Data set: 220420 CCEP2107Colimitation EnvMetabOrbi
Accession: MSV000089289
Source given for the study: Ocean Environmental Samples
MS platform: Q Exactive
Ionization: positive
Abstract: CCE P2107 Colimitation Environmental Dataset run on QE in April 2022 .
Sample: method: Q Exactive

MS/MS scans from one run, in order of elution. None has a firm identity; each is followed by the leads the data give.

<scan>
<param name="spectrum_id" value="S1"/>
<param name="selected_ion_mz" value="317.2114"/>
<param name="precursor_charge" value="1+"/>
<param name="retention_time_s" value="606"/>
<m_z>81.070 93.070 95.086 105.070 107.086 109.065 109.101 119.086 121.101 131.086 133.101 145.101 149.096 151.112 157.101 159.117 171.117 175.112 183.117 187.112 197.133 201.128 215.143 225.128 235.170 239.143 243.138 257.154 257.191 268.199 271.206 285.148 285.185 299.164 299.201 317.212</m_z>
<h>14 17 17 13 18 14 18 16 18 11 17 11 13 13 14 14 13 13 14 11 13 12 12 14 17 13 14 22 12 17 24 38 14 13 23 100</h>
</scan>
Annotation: Assigned ions: 299.201 C20H27O2+, 271.206 C19H27O+, 257.154 C17H21O2+, 121.101 C9H13+. Ion formula C20H29O3+; adduct and structure open.

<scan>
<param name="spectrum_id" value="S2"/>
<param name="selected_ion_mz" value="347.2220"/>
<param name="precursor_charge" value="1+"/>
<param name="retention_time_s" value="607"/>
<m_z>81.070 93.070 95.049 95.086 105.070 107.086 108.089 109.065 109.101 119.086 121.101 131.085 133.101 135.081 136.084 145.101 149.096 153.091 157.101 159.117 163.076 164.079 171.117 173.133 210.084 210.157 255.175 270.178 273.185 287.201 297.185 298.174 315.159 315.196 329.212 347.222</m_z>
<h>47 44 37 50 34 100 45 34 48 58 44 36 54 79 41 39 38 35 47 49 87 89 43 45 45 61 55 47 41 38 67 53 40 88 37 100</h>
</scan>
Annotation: Fragments: 315.196 C20H27O3+, 163.076 C10H11O2+, 107.086 C8H11+. Ion C21H31O4+, likely [M+H]+ of C21H30O4; structure open.

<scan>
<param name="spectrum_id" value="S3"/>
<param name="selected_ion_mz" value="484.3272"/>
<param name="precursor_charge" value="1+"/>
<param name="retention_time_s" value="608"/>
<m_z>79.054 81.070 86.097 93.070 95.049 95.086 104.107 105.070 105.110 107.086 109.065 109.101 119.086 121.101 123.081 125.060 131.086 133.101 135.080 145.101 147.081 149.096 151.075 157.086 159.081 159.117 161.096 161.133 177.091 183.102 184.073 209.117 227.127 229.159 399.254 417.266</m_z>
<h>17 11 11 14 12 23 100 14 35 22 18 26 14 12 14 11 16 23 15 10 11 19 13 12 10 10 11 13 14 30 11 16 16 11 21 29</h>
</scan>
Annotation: Fragment formulas: 183.102 C10H15O3+, 133.101 C10H13+, 109.101 C8H13+, 95.086 C7H11+. Tentative composition C26H46NO7+.
